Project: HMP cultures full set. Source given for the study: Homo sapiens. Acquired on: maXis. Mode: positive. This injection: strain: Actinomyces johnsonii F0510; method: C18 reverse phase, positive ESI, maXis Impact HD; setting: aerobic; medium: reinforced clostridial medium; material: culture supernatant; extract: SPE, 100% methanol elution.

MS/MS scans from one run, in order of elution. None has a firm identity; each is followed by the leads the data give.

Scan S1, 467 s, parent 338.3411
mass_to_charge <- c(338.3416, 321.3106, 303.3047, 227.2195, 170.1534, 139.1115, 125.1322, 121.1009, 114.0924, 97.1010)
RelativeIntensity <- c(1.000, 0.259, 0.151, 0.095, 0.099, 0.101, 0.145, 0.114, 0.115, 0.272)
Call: Probably FA 22:1 amide, C22H43NO, as [M+H]+.

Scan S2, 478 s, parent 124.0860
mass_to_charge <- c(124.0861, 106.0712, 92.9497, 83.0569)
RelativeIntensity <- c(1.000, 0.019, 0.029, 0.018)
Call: Tentative composition C6H10N3+. A better scan would help confirm this.

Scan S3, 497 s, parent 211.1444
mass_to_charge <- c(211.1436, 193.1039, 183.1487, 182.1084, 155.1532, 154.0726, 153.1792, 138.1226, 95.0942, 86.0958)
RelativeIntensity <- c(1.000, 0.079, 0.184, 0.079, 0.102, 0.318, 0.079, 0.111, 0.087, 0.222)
annotation <- c("precursor", NA, "C10H19N2O+ loss of CO", NA, "C9H19N2+ loss of C2O2", "C7H10N2O2+•", NA, NA, NA, "C5H12N+")
Call: Ion C11H19N2O2+, likely [M+H]+ of C11H18N2O2; structure open. Class: Carboxylic acids and derivatives.
Ranked candidates for C11H18N2O2 [M+H]+: Cyclo(proline-leucine), CC(C)CC1NC(=O)C2CCCN2C1=O 44%; none of these 56%

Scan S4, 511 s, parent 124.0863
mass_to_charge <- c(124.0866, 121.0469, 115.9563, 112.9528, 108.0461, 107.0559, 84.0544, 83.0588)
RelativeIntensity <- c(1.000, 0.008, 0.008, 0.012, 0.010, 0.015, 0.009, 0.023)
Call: Tentative composition C6H10N3+.

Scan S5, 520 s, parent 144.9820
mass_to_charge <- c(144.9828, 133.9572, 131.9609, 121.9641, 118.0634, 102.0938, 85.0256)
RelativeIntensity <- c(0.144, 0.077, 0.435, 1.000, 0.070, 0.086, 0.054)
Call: Reads as inorganic or metal-containing ion.

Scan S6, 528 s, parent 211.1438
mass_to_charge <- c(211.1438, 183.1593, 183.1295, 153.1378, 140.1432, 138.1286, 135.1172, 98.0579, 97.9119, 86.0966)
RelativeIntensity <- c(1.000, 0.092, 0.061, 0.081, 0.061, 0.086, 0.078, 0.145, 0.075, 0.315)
annotation <- c("precursor", NA, NA, "C9H17N2+ loss of C2H2O2", "C9H18N+ loss of C2HNO2", NA, "C10H15+ loss of CH4N2O2", NA, NA, "C5H12N+")
Call: Ion C11H19N2O2+, likely [M+H]+ of C11H18N2O2; structure open.

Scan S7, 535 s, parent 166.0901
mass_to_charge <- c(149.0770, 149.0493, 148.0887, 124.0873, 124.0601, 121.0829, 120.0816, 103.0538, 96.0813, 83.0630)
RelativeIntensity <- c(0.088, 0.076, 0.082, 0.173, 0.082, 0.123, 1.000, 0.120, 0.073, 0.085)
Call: No confident formula. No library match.

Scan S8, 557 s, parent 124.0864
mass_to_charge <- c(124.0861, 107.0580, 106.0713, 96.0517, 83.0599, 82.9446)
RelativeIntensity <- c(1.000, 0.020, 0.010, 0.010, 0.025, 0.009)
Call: Ion formula C6H10N3+; adduct and structure open.

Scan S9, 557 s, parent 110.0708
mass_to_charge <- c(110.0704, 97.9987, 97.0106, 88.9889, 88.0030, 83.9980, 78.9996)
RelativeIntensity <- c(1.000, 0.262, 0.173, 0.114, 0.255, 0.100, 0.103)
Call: Ion C5H8N3+, likely [M+H]+ of C5H7N3; structure open.

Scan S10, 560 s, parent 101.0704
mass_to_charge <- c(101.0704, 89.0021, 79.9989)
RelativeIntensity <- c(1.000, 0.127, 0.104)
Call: Tentative composition C4H9N2O+. A better scan would help confirm this.

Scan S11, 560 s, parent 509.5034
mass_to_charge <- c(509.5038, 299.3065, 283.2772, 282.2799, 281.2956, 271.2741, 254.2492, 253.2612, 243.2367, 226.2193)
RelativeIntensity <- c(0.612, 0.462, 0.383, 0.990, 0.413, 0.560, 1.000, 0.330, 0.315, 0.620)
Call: Ion formula C32H65N2O2+; adduct and structure open. A better scan would help confirm this.

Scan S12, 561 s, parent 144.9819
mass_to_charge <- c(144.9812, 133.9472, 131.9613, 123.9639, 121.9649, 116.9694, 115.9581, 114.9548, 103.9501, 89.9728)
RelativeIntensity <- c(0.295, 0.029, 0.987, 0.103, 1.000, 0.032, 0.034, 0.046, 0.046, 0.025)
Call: Reads as inorganic or metal-containing ion.

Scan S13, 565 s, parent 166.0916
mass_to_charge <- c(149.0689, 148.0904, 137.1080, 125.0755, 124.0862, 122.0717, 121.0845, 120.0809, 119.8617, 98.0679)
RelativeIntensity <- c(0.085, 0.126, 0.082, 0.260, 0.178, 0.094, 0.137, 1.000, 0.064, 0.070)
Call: No confident formula. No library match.

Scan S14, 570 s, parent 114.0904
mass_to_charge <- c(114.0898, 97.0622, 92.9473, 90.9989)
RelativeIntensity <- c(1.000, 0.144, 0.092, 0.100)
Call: Ion formula C6H12NO+; adduct and structure open. A better scan would help confirm this.

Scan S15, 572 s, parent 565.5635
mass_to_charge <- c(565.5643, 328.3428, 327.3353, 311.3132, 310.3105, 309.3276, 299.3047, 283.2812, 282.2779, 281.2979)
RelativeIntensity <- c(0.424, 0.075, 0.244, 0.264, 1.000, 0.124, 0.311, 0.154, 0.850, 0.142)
annotation <- c("precursor", NA, "C20H43N2O+", NA, "C20H40NO+", "C20H41N2+", "C18H39N2O+", NA, "C18H36NO+", NA)
Call: Likely N-[2-(hexadecanoylamino)ethyl]octadecanamide, CCCCCCCCCCCCCCCCCC(=O)NCCNC(=O)CCCCCCCCCCCCCCC or a close isomer (C36H72N2O2, [M+H]+).
Ranked candidates for C36H72N2O2 [M+H]+: N-[2-(hexadecanoylamino)ethyl]octadecanamide, CCCCCCCCCCCCCCCCCC(=O)NCCNC(=O)CCCCCCCCCCCCCCC 72%; none of these 28%

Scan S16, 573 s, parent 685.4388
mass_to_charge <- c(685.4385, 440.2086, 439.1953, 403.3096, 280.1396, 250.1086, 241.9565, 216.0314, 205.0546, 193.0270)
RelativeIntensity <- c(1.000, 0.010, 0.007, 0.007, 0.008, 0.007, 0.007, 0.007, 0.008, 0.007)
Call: Tentative composition C42H63NaO4P+. A better scan would help confirm this.

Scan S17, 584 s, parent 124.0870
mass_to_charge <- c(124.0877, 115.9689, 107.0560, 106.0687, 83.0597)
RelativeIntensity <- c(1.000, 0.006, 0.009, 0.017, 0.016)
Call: Ion formula C6H10N3+; adduct and structure open.

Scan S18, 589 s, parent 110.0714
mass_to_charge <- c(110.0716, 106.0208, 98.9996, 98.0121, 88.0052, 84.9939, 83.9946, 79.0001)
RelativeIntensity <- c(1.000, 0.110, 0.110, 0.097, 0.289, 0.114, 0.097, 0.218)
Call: Tentative composition C5H8N3+. A better scan would help confirm this.

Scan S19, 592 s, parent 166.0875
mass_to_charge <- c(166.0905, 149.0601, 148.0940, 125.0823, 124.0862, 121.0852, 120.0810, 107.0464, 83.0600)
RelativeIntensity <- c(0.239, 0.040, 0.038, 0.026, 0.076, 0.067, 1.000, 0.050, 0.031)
annotation <- c(NA, NA, NA, NA, NA, NA, "C8H10N+ loss of CH2O2", NA, NA)
Call: Tentative composition C9H12NO2+. A better scan would help confirm this.
Ranked candidates for C9H11NO2 [M+H]+: Phenylalanine, NC(Cc1ccccc1)C(=O)O 41%; none of these 59%

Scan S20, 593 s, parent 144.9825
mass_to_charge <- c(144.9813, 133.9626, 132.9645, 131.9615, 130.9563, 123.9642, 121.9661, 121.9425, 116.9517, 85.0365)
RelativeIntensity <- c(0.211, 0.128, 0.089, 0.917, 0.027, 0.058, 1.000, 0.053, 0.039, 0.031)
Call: Reads as inorganic or metal-containing ion.

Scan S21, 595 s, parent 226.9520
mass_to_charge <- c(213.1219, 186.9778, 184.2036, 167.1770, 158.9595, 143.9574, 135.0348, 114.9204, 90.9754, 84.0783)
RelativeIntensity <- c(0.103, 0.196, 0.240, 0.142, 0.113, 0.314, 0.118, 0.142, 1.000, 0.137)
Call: Reads as salt cluster ion (C3HO4F3Na3+). A better scan would help confirm this.

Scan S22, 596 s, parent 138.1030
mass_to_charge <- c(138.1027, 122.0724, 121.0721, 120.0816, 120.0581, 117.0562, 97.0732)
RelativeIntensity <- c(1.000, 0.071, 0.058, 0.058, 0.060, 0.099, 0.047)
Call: Ion formula C7H12N3+; adduct and structure open. A better scan would help confirm this.

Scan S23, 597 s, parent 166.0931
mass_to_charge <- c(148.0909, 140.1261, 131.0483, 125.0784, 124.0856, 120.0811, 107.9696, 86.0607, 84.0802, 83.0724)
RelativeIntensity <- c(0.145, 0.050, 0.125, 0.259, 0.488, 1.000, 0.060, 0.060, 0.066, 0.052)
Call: Small ions: 84.0802 C5H10N+. No confident formula. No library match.

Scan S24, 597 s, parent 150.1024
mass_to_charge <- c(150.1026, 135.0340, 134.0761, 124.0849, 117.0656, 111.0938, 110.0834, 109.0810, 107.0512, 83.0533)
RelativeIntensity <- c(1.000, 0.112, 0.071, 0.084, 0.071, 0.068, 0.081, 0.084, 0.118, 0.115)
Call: Tentative composition C8H12N3+. A better scan would help confirm this.

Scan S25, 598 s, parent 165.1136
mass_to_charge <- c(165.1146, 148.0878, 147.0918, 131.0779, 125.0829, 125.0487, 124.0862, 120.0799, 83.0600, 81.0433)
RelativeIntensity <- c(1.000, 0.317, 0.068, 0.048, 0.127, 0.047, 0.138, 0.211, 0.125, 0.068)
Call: Mass differences fit NH3 to 148.0878. Small ions: 83.0600 C4H7N2+. No confident formula. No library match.

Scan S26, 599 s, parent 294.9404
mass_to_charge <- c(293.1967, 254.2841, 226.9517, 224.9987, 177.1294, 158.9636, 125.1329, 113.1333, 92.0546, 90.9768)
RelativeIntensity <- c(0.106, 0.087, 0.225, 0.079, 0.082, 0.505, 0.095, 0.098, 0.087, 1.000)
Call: Reads as inorganic or metal-containing ion.

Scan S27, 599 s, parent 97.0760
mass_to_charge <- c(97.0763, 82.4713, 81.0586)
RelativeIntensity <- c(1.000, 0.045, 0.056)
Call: Ion formula C5H9N2+; adduct and structure open. May be an in-source fragment.

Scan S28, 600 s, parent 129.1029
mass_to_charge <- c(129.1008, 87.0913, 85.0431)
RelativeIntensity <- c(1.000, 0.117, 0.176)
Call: Tentative composition C6H13N2O+.

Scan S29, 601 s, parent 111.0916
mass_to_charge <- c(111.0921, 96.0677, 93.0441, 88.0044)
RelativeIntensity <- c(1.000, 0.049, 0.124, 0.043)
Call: Ion formula C6H11N2+; adduct and structure open.
